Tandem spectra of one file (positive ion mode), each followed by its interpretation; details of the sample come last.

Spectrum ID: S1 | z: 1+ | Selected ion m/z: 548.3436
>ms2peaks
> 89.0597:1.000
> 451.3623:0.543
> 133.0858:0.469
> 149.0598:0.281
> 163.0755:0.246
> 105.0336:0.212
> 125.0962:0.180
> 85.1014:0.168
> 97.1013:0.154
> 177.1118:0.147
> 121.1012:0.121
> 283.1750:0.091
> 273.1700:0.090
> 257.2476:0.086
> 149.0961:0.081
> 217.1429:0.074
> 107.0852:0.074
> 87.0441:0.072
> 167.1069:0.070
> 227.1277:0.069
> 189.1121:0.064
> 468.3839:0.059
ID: Tentatively CCCCCCCCCCCCOCCOCCOCCOCCOCCOCCOS(=O)(=O)O or a related isomer (C24H50O10S, [M+NH4]+). Retention time: 365 s.
Structure candidates for C24H50O10S [M+NH4]+, most likely first: 0.55 CCCCCCCCCCCCOCCOCCOCCOCCOCCOCCOS(=O)(=O)O; 0.45 other

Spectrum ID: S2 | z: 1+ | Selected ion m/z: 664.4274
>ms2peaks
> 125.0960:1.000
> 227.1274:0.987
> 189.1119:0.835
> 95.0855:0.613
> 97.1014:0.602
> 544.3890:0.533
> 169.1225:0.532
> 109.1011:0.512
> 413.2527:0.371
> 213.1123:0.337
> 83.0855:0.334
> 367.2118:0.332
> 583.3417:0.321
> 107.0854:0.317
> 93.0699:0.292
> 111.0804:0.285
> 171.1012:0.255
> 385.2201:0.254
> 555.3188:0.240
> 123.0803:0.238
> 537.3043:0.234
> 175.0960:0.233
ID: Likely formula C30H62O12S ([M+NH4]+, ion C30H66NO12S+). This scan alone may not settle the call. Retention time: 367 s.
Structure candidates for C30H62O12S [M+NH4]+, most likely first: 0.42 CCCCCCCCCCCCCCOCCOCCOCCOCCOCCOCCOCCOCCOS(=O)(=O)O; 0.58 other

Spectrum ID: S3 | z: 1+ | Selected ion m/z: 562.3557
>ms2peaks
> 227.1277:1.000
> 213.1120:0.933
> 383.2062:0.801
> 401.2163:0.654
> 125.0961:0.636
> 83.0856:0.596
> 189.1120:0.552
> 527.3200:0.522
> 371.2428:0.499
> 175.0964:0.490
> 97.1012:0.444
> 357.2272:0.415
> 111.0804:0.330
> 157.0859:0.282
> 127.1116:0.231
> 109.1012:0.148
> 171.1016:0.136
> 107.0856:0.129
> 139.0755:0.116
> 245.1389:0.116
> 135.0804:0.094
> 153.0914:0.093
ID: Best ion formula, uncertain: C28H52NO10+. Retention time: 368 s.

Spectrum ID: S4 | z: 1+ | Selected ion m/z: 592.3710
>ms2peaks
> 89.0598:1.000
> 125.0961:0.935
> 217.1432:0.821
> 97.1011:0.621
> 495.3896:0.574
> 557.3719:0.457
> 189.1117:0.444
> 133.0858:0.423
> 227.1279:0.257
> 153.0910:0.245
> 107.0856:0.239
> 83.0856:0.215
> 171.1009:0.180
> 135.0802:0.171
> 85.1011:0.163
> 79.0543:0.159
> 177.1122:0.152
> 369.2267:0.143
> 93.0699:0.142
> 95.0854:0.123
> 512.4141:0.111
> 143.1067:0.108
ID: Likely formula C26H54O11S ([M+NH4]+, ion C26H58NO11S+). Retention time: 368 s.
Structure candidates for C26H54O11S [M+NH4]+, most likely first: 0.47 CCCCCCCCCCCCOCCOCCOCCOCCOCCOCCOCCOS(=O)(=O)O; 0.53 other

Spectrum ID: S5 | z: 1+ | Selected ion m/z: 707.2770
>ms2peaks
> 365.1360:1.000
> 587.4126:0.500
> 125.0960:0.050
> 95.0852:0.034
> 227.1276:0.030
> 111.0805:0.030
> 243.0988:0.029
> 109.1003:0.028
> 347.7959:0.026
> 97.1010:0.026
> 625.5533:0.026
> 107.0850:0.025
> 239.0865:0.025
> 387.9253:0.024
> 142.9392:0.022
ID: Best ion formula, uncertain: C40H44NaO10+. This scan alone may not settle the call. Retention time: 369 s.

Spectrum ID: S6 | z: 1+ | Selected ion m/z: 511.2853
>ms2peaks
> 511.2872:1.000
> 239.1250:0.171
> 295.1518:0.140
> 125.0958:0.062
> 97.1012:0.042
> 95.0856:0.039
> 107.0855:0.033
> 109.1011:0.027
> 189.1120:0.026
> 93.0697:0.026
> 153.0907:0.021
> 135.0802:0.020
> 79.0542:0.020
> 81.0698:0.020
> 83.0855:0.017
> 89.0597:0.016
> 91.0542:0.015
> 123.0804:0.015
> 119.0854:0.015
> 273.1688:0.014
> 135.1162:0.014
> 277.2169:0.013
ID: Likely formula C25H44O9 ([M+Na]+, ion C25H44NaO9+). Another ion of the same compound would help confirm this. Retention time: 369 s.

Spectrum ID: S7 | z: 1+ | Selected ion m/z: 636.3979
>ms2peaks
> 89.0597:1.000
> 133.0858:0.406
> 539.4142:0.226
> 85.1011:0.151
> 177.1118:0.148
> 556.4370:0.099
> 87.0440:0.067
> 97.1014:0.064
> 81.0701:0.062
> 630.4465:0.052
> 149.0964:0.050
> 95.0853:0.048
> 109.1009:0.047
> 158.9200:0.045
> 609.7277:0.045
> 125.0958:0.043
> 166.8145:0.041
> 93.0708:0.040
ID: Tentatively CCCCCCCCCCCCOCCOCCOCCOCCOCCOCCOCCOCCOS(=O)(=O)O or a related isomer (C28H58O12S, [M+NH4]+). Class: Organic sulfuric acids and derivatives. Retention time: 370 s.
Structure candidates for C28H58O12S [M+NH4]+, most likely first: 0.70 CCCCCCCCCCCCOCCOCCOCCOCCOCCOCCOCCOCCOS(=O)(=O)O; 0.30 other

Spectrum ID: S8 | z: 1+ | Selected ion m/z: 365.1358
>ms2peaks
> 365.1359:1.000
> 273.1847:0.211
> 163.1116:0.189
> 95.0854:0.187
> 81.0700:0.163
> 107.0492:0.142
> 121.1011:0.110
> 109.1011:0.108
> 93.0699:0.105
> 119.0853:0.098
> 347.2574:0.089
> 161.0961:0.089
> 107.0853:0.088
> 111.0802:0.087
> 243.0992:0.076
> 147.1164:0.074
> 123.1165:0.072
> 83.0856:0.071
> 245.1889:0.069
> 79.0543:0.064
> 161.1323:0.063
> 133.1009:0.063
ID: Likely formula C20H22O5 ([M+Na]+, ion C20H22NaO5+). Retention time: 371 s.

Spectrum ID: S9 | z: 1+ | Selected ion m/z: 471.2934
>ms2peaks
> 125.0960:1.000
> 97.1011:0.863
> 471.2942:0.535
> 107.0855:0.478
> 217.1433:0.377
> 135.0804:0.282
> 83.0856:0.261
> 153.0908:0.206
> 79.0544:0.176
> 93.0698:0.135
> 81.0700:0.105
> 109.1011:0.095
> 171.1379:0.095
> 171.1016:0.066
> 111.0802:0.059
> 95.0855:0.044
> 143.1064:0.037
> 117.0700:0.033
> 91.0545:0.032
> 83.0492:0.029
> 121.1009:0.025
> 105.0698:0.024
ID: Best ion formula, uncertain: C25H43O8+. Another ion of the same compound would help confirm this. Retention time: 371 s.

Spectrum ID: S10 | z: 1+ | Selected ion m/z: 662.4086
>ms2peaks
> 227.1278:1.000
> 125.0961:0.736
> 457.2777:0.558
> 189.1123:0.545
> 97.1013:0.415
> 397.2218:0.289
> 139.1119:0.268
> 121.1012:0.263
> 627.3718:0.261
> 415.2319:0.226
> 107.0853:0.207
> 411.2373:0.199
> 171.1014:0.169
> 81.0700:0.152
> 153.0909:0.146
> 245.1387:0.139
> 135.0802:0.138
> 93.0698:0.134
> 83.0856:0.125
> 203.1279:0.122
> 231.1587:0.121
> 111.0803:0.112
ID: Best ion formula, uncertain: C33H60NO12+. Retention time: 371 s.

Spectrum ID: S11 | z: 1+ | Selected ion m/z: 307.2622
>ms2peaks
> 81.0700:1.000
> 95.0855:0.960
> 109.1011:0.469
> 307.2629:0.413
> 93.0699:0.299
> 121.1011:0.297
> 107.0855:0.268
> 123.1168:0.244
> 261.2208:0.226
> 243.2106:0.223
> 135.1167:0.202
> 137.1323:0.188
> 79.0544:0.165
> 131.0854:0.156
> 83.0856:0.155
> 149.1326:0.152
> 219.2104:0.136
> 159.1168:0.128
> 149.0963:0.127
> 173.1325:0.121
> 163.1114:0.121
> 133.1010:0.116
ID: Likely formula C20H34O2 ([M+H]+, ion C20H35O2+). Retention time: 372 s.

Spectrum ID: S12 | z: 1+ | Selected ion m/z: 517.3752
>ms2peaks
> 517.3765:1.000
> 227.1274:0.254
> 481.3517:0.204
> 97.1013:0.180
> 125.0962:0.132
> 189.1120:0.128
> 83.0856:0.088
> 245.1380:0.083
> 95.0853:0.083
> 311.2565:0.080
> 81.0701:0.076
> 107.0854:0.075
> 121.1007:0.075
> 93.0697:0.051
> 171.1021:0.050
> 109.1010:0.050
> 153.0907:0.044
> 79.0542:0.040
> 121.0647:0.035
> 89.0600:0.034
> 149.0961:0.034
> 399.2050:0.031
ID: Best ion formula, uncertain: C28H53O8+. Retention time: 373 s.

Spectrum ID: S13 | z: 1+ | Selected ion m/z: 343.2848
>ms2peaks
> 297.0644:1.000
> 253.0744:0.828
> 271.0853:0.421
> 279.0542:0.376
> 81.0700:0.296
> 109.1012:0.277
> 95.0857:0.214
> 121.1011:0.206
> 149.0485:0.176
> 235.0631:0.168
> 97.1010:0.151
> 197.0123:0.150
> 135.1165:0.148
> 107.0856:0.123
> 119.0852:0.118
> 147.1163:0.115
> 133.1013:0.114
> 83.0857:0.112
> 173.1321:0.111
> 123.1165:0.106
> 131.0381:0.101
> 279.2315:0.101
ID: Best ion formula, uncertain: C20H39O4+. Much of the strong signal is not assigned to this ion. Retention time: 373 s.

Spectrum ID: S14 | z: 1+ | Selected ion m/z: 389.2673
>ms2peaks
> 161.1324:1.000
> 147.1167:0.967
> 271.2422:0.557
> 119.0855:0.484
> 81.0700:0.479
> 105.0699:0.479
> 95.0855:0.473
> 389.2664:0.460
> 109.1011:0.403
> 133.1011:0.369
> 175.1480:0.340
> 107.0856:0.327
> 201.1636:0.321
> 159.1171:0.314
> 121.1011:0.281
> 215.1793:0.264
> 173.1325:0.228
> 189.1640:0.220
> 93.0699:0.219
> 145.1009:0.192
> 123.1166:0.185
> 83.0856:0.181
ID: Best ion formula, uncertain: C24H37O4+. Retention time: 374 s.

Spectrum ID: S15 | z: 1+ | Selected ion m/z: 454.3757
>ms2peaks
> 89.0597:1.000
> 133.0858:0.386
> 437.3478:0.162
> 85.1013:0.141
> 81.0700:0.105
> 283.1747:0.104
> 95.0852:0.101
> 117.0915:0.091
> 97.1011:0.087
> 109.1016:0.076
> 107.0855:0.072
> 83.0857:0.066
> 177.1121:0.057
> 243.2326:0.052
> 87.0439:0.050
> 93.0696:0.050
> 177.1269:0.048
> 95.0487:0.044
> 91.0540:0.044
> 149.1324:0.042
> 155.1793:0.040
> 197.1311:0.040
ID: Tentatively CCCCCCCCCCCOCCOCCOCCOCCOCCOCCO or a related isomer (C23H48O7, [M+NH4]+). Retention time: 375 s.
Structure candidates for C23H48O7 [M+NH4]+, most likely first: 0.63 CCCCCCCCCCCOCCOCCOCCOCCOCCOCCO; 0.37 other

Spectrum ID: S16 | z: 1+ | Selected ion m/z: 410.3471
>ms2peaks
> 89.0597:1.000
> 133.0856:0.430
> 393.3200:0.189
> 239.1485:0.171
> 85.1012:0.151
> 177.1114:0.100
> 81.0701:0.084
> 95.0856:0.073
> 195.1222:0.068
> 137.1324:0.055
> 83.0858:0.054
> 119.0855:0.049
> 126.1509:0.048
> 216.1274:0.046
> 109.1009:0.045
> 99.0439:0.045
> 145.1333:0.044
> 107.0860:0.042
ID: Tentatively 2-[2-[2-[2-(2-undecoxyethoxy)ethoxy]ethoxy]ethoxy]ethanol, CCCCCCCCCCCOCCOCCOCCOCCOCCO or a related isomer (C21H44O6, [M+NH4]+). Retention time: 376 s.
Structure candidates for C21H44O6 [M+NH4]+, most likely first: 0.64 2-[2-[2-[2-(2-undecoxyethoxy)ethoxy]ethoxy]ethoxy]ethanol, CCCCCCCCCCCOCCOCCOCCOCCOCCO; 0.05 CC(C)CCCCCCCCOCCOCCOCCOCCOCCO; 0.31 other

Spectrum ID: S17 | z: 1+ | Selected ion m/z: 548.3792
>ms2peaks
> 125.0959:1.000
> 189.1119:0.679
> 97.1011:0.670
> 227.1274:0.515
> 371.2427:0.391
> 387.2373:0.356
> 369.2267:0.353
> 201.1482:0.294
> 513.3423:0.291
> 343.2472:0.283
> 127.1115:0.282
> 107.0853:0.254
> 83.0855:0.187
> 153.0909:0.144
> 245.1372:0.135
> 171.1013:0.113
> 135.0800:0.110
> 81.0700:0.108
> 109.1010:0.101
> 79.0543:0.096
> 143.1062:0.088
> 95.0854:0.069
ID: Best ion formula, uncertain: C28H54NO9+. Retention time: 376 s.

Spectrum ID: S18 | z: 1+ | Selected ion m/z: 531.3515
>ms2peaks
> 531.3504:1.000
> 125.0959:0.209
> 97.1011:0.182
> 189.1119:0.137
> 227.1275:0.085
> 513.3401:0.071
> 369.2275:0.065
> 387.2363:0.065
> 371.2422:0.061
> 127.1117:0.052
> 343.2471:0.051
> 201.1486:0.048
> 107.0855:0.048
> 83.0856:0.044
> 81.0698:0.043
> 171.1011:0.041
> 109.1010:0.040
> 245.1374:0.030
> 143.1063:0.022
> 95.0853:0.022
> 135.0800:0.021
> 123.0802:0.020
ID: Best ion formula, uncertain: C28H51O9+. Retention time: 377 s.

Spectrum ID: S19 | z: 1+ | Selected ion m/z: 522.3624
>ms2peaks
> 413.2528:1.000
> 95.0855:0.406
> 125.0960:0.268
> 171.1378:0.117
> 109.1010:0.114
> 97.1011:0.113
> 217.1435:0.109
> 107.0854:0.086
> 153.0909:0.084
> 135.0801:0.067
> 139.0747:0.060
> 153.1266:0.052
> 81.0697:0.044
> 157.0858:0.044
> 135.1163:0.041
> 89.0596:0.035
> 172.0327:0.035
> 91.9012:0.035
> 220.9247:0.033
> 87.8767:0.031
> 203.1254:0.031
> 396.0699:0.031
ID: Best ion formula, uncertain: C26H52NO9+. Retention time: 378 s.

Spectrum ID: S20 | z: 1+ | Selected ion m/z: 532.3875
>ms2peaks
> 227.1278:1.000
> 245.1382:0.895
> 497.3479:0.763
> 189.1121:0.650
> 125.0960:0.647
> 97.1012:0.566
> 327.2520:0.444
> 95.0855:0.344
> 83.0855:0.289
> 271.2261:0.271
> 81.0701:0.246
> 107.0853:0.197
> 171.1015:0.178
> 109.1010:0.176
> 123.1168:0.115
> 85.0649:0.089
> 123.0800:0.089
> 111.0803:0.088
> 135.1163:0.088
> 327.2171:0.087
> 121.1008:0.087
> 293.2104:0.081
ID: Best ion formula, uncertain: C28H54NO8+. Retention time: 378 s.

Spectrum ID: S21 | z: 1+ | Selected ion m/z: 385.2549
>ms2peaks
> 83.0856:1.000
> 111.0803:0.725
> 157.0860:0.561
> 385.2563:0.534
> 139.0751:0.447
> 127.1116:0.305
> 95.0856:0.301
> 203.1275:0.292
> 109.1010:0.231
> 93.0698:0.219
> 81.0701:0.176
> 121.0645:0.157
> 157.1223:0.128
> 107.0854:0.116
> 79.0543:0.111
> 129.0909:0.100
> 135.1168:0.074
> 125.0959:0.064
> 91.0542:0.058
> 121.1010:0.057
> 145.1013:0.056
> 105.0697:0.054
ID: Small ions: 157.0860 C8H13O3+, 95.0856 C7H11+, 83.0856 C6H11+. Retention time: 379 s.

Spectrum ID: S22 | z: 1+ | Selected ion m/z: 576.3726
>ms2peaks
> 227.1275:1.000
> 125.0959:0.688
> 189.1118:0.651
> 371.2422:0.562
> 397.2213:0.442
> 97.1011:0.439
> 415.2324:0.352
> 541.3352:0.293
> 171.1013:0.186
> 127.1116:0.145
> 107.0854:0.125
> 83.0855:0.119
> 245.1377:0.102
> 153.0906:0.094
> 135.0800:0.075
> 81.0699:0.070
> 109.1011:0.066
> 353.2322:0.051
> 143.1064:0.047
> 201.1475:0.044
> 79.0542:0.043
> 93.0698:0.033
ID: Best ion formula, uncertain: C29H54NO10+. Retention time: 379 s.

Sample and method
Source given for the study: Homo sapiens
MS platform: Q Exactive
Study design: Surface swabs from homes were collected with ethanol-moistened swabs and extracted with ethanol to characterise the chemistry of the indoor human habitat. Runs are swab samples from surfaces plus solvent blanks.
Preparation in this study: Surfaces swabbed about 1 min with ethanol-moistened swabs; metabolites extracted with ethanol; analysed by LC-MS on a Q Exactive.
Material: surface swab
Setting: house
Extract: ethanol
Study: Homechem LCMS data
Keywords: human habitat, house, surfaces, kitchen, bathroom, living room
